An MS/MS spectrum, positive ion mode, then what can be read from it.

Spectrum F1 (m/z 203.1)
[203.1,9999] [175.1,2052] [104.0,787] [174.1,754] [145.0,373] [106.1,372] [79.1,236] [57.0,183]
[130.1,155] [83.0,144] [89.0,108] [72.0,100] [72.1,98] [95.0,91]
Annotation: [M+H]+ of C10H10N4O; best candidate, uncertain: Metamitron, Cc1nnc(-c2ccccc2)c(=O)n1N. Class: Triazines.
Chance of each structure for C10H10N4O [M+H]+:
- Metamitron, Cc1nnc(-c2ccccc2)c(=O)n1N 0.55
- something else 0.45
